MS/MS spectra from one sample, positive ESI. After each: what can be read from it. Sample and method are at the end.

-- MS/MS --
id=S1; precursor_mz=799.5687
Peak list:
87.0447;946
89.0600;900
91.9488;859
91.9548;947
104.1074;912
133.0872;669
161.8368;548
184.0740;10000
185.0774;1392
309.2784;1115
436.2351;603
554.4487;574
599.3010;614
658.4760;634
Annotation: Likely the lipid PC 36:4;O (C44H80NO9P, [M+H]+). What was isolated is the M+1 isotope of that ion. Elutes at 6.2 min. Energy setting: 27.5.

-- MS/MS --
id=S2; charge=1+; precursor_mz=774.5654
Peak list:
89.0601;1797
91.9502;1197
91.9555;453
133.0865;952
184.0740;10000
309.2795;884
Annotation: Best ion formula, uncertain: C42H81NO9P+. Elutes at 6.3 min. Energy setting: 27.5.
Annotated peaks: m/z 309.2795 C20H37O2+ | m/z 184.0740 C5H15NO4P+

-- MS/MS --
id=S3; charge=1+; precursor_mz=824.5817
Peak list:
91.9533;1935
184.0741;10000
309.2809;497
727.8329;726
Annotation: Ion C46H83NO9P+, likely [M+H]+ of C46H82NO9P; structure open. Elutes at 6.3 min. Energy setting: 27.5.
Annotated peaks: m/z 309.2809 C20H37O2+ | m/z 184.0741 C5H15NO4P+

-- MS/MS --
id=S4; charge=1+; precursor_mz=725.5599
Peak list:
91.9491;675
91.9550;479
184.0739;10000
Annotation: Tentatively the lipid SM 36:4;O2 (C41H77N2O6P, [M+H]+). Elutes at 6.4 min. Energy setting: 27.5.
Annotated peaks: m/z 184.0739 C5H15NO4P+

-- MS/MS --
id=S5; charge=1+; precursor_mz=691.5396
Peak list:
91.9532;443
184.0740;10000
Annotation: Likely the lipid SM 32:1;O3 (C37H75N2O7P, [M+H]+). This scan alone may not settle the call. Elutes at 6.4 min. Energy setting: 27.5.
Annotated peaks: m/z 184.0740 C5H15NO4P+

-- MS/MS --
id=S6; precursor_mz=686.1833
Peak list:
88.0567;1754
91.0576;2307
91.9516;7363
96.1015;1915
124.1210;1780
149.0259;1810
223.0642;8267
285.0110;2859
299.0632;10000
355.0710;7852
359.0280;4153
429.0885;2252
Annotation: Likely siloxane background ion. Elutes at 6.4 min. Energy setting: 27.5.

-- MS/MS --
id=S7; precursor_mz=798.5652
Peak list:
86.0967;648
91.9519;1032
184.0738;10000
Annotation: Likely the lipid PC 36:4;O (C44H80NO9P, [M+H]+). Elutes at 6.5 min. Energy setting: 27.5.
Annotated peaks: m/z 184.0738 C5H15NO4P+ | m/z 86.0967 C5H12N+

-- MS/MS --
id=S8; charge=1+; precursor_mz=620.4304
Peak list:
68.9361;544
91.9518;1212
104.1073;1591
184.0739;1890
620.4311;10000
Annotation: Tentatively the lipid PC 24:1 (C32H62NO8P, [M+H]+). This scan alone may not settle the call. Elutes at 6.5 min. Energy setting: 27.5.
Annotated peaks: m/z 620.4311 C32H63NO8P+ (precursor) | m/z 184.0739 C5H15NO4P+ | m/z 104.1073 C5H14NO+

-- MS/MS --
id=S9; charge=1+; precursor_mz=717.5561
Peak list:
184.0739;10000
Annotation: Ion C39H78N2O7P+, likely [M+H]+ of C39H77N2O7P; structure open. Elutes at 6.6 min. Energy setting: 27.5.
Annotated peaks: m/z 184.0739 C5H15NO4P+

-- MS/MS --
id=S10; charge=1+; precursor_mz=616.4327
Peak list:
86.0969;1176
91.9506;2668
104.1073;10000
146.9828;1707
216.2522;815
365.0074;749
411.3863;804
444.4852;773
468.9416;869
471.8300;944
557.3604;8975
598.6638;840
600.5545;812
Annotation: Best ion formula, uncertain: C31H64NNaO7P+. Elutes at 6.6 min. Energy setting: 27.5.
Annotated peaks: m/z 557.3604 C28H55NaO7P+ (loss of C3H9N) | m/z 411.3863 C26H51O3+ | m/z 146.9828 C2H5NaO4P+ | m/z 104.1073 C5H14NO+ | m/z 86.0969 C5H12N+

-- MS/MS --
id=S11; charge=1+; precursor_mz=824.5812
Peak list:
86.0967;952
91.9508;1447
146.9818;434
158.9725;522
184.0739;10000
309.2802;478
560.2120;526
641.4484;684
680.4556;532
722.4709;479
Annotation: Likely the lipid PC 38:5;O (C46H82NO9P, [M+H]+). This scan alone may not settle the call. Elutes at 6.7 min. Energy setting: 27.5.
Annotated peaks: m/z 309.2802 C20H37O2+ | m/z 184.0739 C5H15NO4P+ | m/z 86.0967 C5H12N+

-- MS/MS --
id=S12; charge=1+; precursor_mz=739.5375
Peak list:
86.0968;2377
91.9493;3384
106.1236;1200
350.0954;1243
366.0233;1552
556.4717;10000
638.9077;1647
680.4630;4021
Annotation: Likely the lipid SM 34:2;O3 (C39H77N2O7P, [M+Na]+). Elutes at 6.7 min. Energy setting: 27.5.
Annotated peaks: m/z 680.4630 C36H68NNaO7P+ (loss of C3H9N) | m/z 86.0968 C5H12N+

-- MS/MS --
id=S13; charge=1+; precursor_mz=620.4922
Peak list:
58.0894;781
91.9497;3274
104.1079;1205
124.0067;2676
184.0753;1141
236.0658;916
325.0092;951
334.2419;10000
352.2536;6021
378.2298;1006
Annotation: Ion C34H70NO6S+, likely [M+H]+ of C34H69NO6S; structure open. Elutes at 6.7 min. Energy setting: 27.5.
Possible structures for C34H69NO6S [M+H]+ (probability): Sulfobacin A, CC(C)CCCCCCCCCCCC(O)CC(=O)NC(CS(=O)(=O)O)C(O)CCCCCCCCCCCC(C)C: 0.30 | CCCCCCCCCCCCCCCC(O)C(=O)NC(CS(=O)(=O)O)C(O)CCCCCCCCCCCCCC: 0.22 | not listed: 0.48
Annotated peaks: m/z 378.2298 C18H36NO5S+ | m/z 352.2536 C17H38NO4S+ | m/z 334.2419 C17H36NO3S+ | m/z 124.0067 C2H6NO3S+ | m/z 104.1079 C5H14NO+

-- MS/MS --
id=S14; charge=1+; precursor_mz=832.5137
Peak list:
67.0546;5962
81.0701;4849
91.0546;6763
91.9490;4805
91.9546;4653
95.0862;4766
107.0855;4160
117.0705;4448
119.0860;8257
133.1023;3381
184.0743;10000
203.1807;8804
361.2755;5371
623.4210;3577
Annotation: Tentatively the lipid PS 40:8 (C46H74NO10P, [M+H]+). Elutes at 6.8 min. Energy setting: 27.5.
Annotated peaks: m/z 361.2755 C23H37O3+ | m/z 203.1807 C15H23+ | m/z 184.0743 C5H15NO4P+ | m/z 133.1023 C10H13+ | m/z 119.0860 C9H11+ | m/z 117.0705 C9H9+ | m/z 107.0855 C8H11+ | m/z 95.0862 C7H11+ | m/z 91.0546 C7H7+ | m/z 81.0701 C6H9+ | m/z 67.0546 C5H7+

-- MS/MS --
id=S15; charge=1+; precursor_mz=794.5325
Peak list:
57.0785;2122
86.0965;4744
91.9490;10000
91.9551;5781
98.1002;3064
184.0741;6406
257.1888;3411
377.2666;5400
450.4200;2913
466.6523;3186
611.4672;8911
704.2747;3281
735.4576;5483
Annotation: Best ion formula, uncertain: C42H78NNaO9P+. Elutes at 6.9 min. Energy setting: 27.5.
Annotated peaks: m/z 735.4576 C39H69NaO9P+ (loss of C3H9N) | m/z 377.2666 C21H38NaO4+ | m/z 257.1888 C16H26NaO+ | m/z 86.0965 C5H12N+

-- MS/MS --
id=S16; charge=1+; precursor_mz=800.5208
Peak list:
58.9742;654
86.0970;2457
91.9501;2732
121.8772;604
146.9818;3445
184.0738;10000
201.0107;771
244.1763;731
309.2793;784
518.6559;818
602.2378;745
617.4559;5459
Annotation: Best ion formula, uncertain: C44H76NNaO8P+. Elutes at 6.9 min. Energy setting: 27.5.
Annotated peaks: m/z 146.9818 C2H5NaO4P+ | m/z 86.0970 C5H12N+

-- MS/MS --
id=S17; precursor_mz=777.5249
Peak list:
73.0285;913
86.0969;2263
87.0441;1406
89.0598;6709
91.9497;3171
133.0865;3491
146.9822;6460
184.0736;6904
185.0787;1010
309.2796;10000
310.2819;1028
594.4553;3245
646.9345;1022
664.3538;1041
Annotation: [M+Na]+ of PC 34:4, C42H76NO8P. What was isolated is the M+1 isotope of that ion. Elutes at 6.9 min. Energy setting: 27.5.

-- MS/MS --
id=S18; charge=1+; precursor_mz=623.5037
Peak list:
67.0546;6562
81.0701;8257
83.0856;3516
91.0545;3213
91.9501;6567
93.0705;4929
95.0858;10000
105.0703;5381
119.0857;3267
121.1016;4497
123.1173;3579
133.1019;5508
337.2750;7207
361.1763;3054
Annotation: Best ion formula, uncertain: C41H67O4+. Elutes at 6.9 min. Energy setting: 27.5.
Annotated peaks: m/z 337.2750 C21H37O3+ | m/z 133.1019 C10H13+ | m/z 123.1173 C9H15+ | m/z 121.1016 C9H13+ | m/z 119.0857 C9H11+ | m/z 105.0703 C8H9+ | m/z 95.0858 C7H11+ | m/z 93.0705 C7H9+ | m/z 91.0545 C7H7+ | m/z 83.0856 C6H11+ | m/z 81.0701 C6H9+ | m/z 67.0546 C5H7+

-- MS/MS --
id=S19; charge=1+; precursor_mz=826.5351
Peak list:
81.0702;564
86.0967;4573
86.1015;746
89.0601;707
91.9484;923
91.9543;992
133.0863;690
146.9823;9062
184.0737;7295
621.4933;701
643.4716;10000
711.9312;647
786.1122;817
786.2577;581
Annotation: Ion C46H78NNaO8P+, likely [M+Na]+ of C46H78NO8P; structure open. Elutes at 7.0 min. Energy setting: 27.5.
Annotated peaks: m/z 146.9823 C2H5NaO4P+ | m/z 86.0967 C5H12N+ | m/z 81.0702 C6H9+

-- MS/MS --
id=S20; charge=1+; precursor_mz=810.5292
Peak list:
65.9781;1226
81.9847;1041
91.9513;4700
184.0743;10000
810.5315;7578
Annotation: Best ion formula, uncertain: C44H77NO10P+. Elutes at 7.0 min. Energy setting: 27.5.
Annotated peaks: m/z 810.5315 C44H77NO10P+ (precursor) | m/z 184.0743 C5H15NO4P+

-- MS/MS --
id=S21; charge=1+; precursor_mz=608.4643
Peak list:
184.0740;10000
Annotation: Ion C32H67NO7P+, likely [M+H]+ of C32H66NO7P; structure open. Elutes at 7.0 min. Energy setting: 27.5.
Annotated peaks: m/z 184.0740 C5H15NO4P+

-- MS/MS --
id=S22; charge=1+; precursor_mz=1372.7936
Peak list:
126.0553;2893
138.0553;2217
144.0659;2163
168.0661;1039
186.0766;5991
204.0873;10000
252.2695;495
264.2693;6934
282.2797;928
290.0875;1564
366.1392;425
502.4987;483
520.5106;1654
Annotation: [M+H]+ of C65H117N3O27; a weak lead is CCCCCCCCCCCCCC=CC(O)C(COC1OC(CO)C(OC2OC(CO)C(OC3OC(CO)C(O)C(O)C3NC(C)=O)C(OC3(C(=O)O)CC(O)C(NC(=O)CO)C(C(O)C(O)CO)O3)C2O)C(O)C1O)NC(=O)CCCCCCCCCCCCCCC or something close to it. Elutes at 7.1 min. Energy setting: 27.5.
Possible structures for C65H117N3O27 [M+H]+ (probability): CCCCCCCCCCCCCC=CC(O)C(COC1OC(CO)C(OC2OC(CO)C(OC3OC(CO)C(O)C(O)C3NC(C)=O)C(OC3(C(=O)O)CC(O)C(NC(=O)CO)C(C(O)C(O)CO)O3)C2O)C(O)C1O)NC(=O)CCCCCCCCCCCCCCC: 0.38 | not listed: 0.62
Annotated peaks: m/z 290.0875 C11H16NO8+ | m/z 282.2797 C18H36NO+ | m/z 264.2693 C18H34N+ | m/z 252.2695 C17H34N+ | m/z 204.0873 C8H14NO5+ | m/z 186.0766 C8H12NO4+ | m/z 168.0661 C8H10NO3+ | m/z 144.0659 C6H10NO3+ | m/z 138.0553 C7H8NO2+ | m/z 126.0553 C6H8NO2+

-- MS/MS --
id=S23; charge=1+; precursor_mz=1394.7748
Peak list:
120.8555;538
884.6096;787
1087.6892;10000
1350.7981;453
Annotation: [M+Na]+ of C65H117N3O27; a weak lead is CCCCCCCCCCCCCC=CC(O)C(COC1OC(CO)C(OC2OC(CO)C(OC3OC(CO)C(O)C(O)C3NC(C)=O)C(OC3(C(=O)O)CC(O)C(NC(=O)CO)C(C(O)C(O)CO)O3)C2O)C(O)C1O)NC(=O)CCCCCCCCCCCCCCC or something close to it. Elutes at 7.1 min. Energy setting: 27.5.
Possible structures for C65H117N3O27 [M+Na]+ (probability): CCCCCCCCCCCCCC=CC(O)C(COC1OC(CO)C(OC2OC(CO)C(OC3OC(CO)C(O)C(O)C3NC(C)=O)C(OC3(C(=O)O)CC(O)C(NC(=O)CO)C(C(O)C(O)CO)O3)C2O)C(O)C1O)NC(=O)CCCCCCCCCCCCCCC: 0.30 | not listed: 0.70
Annotated peaks: m/z 1350.7981 C64H117N3NaO25+ (loss of CO2)

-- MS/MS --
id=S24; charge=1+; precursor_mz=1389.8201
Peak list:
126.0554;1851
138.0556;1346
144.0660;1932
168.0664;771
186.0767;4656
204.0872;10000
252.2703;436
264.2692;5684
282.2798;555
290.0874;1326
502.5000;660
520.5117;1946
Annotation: [M+NH4]+ of C65H117N3O27; a weak lead is CCCCCCCCCCCCCC=CC(O)C(COC1OC(CO)C(OC2OC(CO)C(OC3OC(CO)C(O)C(O)C3NC(C)=O)C(OC3(C(=O)O)CC(O)C(NC(=O)CO)C(C(O)C(O)CO)O3)C2O)C(O)C1O)NC(=O)CCCCCCCCCCCCCCC or something close to it. Elutes at 7.1 min. Energy setting: 27.5.
Possible structures for C65H117N3O27 [M+NH4]+ (probability): CCCCCCCCCCCCCC=CC(O)C(COC1OC(CO)C(OC2OC(CO)C(OC3OC(CO)C(O)C(O)C3NC(C)=O)C(OC3(C(=O)O)CC(O)C(NC(=O)CO)C(C(O)C(O)CO)O3)C2O)C(O)C1O)NC(=O)CCCCCCCCCCCCCCC: 0.17 | not listed: 0.83
Annotated peaks: m/z 502.5000 C34H64NO+ | m/z 290.0874 C11H16NO8+ | m/z 282.2798 C18H36NO+ | m/z 264.2692 C18H34N+ | m/z 252.2703 C17H34N+ | m/z 204.0872 C8H14NO5+ | m/z 186.0767 C8H12NO4+ | m/z 168.0664 C8H10NO3+ | m/z 144.0660 C6H10NO3+ | m/z 138.0556 C7H8NO2+ | m/z 126.0554 C6H8NO2+

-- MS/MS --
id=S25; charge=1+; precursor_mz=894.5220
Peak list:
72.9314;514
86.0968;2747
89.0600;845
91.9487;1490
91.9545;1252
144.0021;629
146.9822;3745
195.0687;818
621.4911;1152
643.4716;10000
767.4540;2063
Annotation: By mass alone: 89.0600 C4H9O2+, 86.0968 C5H12N+. Often a marker: 86.0968 (leucine or isoleucine immonium); isomers are possible. Elutes at 7.1 min. Energy setting: 27.5.

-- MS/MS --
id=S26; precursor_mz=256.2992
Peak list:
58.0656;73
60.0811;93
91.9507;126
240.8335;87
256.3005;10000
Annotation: Composition C17H38N+; not identified further. Elutes at 7.1 min. Energy setting: 27.5.

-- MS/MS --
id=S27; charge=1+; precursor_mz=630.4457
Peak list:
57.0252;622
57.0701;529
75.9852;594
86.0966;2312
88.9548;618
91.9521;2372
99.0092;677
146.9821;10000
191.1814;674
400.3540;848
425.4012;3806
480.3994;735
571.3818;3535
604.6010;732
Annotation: Ion C32H66NNaO7P+, likely [M+Na]+ of C32H66NO7P; structure open. Class: Glycerophospholipids. Elutes at 7.1 min. Energy setting: 27.5.
Annotated peaks: m/z 425.4012 C27H53O3+ | m/z 191.1814 C14H23+ | m/z 146.9821 C2H5NaO4P+ | m/z 99.0092 C4H3O3+ | m/z 86.0966 C5H12N+ | m/z 57.0701 C4H9+

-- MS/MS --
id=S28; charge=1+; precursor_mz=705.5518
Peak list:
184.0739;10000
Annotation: Ion C38H78N2O7P+, likely [M+H]+ of C38H77N2O7P; structure open. Elutes at 7.1 min. Energy setting: 27.5.
Annotated peaks: m/z 184.0739 C5H15NO4P+

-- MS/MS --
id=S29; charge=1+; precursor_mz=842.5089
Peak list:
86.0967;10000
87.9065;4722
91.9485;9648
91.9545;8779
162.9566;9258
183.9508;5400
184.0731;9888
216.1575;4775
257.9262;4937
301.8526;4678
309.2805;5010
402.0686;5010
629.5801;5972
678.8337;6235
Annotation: Best ion formula, uncertain: C46H78KNO8P+. Another ion of the same compound would help confirm this. Elutes at 7.1 min. Energy setting: 27.5.

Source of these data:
Organism or sample type: Mus musculus
Mass spectrometer: Thermo Q Exactive Orbitrap
Sample: material: blood plasma; medium: high-fat diet; treatment: dimethyl fumarate; diet: HFD; sample source: Plasma; chromatography: Reversed phase; Thermo Acclaim C30 (150 x 2.1mm,3um)
Title: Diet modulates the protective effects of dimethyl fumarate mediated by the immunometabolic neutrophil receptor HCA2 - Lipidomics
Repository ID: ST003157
